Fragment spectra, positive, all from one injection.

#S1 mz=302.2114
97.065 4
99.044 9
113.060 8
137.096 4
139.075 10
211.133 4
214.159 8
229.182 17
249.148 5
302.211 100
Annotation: Tentative composition C19H28NO2+. Retention 5.4 min.
Peak assignments: 302.211 C19H28NO2+ precursor; 229.182 C16H23N+•; 214.159 C15H20N+; 113.060 C6H9O2+; 99.044 C5H7O2+; 97.065 C6H9O+

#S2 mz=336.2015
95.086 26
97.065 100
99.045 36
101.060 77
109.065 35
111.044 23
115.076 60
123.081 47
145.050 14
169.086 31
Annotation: C15H30NO7+; most likely C15H26O7 as [M+NH4]+. No structure assigned. Retention 4.6 min.
Peak assignments: 169.086 C9H13O3+; 145.050 C6H9O4+; 115.076 C6H11O2+; 111.044 C6H7O2+; 109.065 C7H9O+; 101.060 C5H9O2+; 99.045 C5H7O2+; 97.065 C6H9O+; 95.086 C7H11+

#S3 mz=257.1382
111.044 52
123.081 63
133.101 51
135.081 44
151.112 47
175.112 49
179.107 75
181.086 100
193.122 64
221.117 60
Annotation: Composition C13H21O5+; not identified further. A better scan would help confirm this. Retention 5.2 min.
Peak assignments: 221.117 C13H17O3+; 193.122 C12H17O2+; 181.086 C10H13O3+; 179.107 C11H15O2+; 175.112 C12H15O+; 151.112 C10H15O+; 135.081 C9H11O+; 111.044 C6H7O2+

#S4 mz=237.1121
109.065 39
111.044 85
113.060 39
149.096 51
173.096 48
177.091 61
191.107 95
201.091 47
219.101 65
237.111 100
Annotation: Neutral losses: H2O to 219.101, CH2O2 to 191.107, C2H4O2 to 177.091, CH2O2 + H2O to 173.096. Low-mass fragments fit 173.096 C12H13O+, 149.096 C10H13O+, 113.060 C6H9O2+, 111.044 C6H7O2+, 109.065 C7H9O+. Retention 4.8 min.

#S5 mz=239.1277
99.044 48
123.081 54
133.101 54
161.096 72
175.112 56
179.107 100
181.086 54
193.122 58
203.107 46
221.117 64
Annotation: C13H19O4+; most likely C13H18O4 as [M+H]+. No structure assigned. Retention 5.2 min.
Peak assignments: 221.117 C13H17O3+; 203.107 C13H15O2+; 193.122 C12H17O2+; 181.086 C10H13O3+; 179.107 C11H15O2+; 175.112 C12H15O+; 161.096 C11H13O+; 99.044 C5H7O2+

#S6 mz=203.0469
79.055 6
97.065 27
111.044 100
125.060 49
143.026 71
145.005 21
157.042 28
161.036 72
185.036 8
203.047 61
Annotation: Tentative formulas, best first: C8H12O4P+, score 0.86. The first would be C8H11O4P as [M+H]+. If C8H12O4P+: fragment formulas: 185.036 C8H10O3P+, 161.036 C6H10O3P+, 145.005 C5H6O3P+, 97.065 C6H9O+, 79.055 C6H7+. Neutral losses: C2H2O to 161.036, CH2O2 to 157.042, C2H4O2 to 143.026. Retention 5.2 min.

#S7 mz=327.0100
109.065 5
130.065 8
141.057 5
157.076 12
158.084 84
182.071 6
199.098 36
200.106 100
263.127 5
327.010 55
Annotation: Low-mass fragments fit 109.065 C7H9O+. Retention 4.5 min.

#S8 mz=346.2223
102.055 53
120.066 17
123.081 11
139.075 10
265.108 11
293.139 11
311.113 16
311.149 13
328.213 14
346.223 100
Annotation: Tentative composition C17H32NO6+. Retention 4.3 min.
Peak assignments: 346.223 C17H32NO6+ precursor; 328.213 C17H30NO5+; 120.066 C4H10NO3+; 102.055 C4H8NO2+

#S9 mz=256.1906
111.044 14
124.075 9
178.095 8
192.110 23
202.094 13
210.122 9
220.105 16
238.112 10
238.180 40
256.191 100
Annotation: Tentative composition C14H26NO3+. Retention 4.4 min.

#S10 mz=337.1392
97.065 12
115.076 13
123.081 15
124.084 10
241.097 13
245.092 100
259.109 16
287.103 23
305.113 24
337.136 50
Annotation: Tentative formulas, best first: C16H21N2O6+, score 0.54. The first would be C16H20N2O6 as [M+H]+. If C16H21N2O6+: main product ions: 305.113 C15H17N2O5+, 287.103 C15H15N2O4+, 259.109 C14H15N2O3+, 245.092 C13H13N2O3+, 241.097 C14H13N2O2+, 115.076 C6H11O2+, 97.065 C6H9O+. Neutral losses: CH4O to 305.113. Retention 4.9 min.

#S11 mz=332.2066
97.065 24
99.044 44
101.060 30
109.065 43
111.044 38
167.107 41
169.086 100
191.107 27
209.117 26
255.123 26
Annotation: C16H30NO6+; most likely C16H26O6 as [M+NH4]+. No structure assigned. A better scan would help confirm this. Retention 5.4 min.
Peak assignments: 255.123 C13H19O5+; 169.086 C9H13O3+; 167.107 C10H15O2+; 111.044 C6H7O2+; 109.065 C7H9O+; 101.060 C5H9O2+; 99.044 C5H7O2+; 97.065 C6H9O+

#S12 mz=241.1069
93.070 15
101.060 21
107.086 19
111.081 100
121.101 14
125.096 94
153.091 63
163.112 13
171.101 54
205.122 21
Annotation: C12H17O5+; most likely C12H16O5 as [M+H]+. No structure assigned. Retention 5.2 min.
Peak assignments: 171.101 C9H15O3+; 163.112 C11H15O+; 153.091 C9H13O2+; 111.081 C7H11O+; 107.086 C8H11+; 101.060 C5H9O2+; 93.070 C7H9+

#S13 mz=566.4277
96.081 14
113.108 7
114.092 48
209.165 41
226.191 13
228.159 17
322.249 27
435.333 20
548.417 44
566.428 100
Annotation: [M+H]+ of C30H55N5O5; best candidate, uncertain: O=C1CCCCCNC(=O)CCCCCNC(=O)CCCCCNC(=O)CCCCCNC(=O)CCCCCN1. Retention 4.9 min.
Peak assignments: 566.428 C30H56N5O5+ precursor; 548.417 C30H54N5O4+; 435.333 C24H43N4O3+; 228.159 C12H22NO3+; 226.191 C12H24N3O+; 209.165 C12H21N2O+; 114.092 C6H12NO+; 113.108 C6H13N2+; 96.081 C6H10N+
Structure candidates for C30H55N5O5 [M+H]+, most likely first: 58% O=C1CCCCCNC(=O)CCCCCNC(=O)CCCCCNC(=O)CCCCCNC(=O)CCCCCN1; 42% other

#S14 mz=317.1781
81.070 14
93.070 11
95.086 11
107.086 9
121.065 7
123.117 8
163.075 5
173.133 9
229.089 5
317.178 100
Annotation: Tentative formulas, best first: C16H29O4S+, score 0.89; C19H26ClN2+, score 0.11. The first would be C16H28O4S as [M+H]+. If C16H29O4S+: assigned ions: 229.089 C11H17O3S+, 173.133 C13H17+, 163.075 C10H11O2+, 121.065 C8H9O+, 107.086 C8H11+, 95.086 C7H11+, 93.070 C7H9+, 81.070 C6H9+. Retention 4.5 min.

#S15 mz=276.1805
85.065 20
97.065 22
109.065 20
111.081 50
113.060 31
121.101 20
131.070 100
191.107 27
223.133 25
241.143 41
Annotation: C13H26NO5+; most likely C13H22O5 as [M+NH4]+. No structure assigned. Retention 5.4 min.
Peak assignments: 241.143 C13H21O4+; 223.133 C13H19O3+; 191.107 C12H15O2+; 131.070 C6H11O3+; 113.060 C6H9O2+; 111.081 C7H11O+; 109.065 C7H9O+; 97.065 C6H9O+; 85.065 C5H9O+

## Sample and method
Source given for the study: environmental samples
MS platform: Q Exactive
This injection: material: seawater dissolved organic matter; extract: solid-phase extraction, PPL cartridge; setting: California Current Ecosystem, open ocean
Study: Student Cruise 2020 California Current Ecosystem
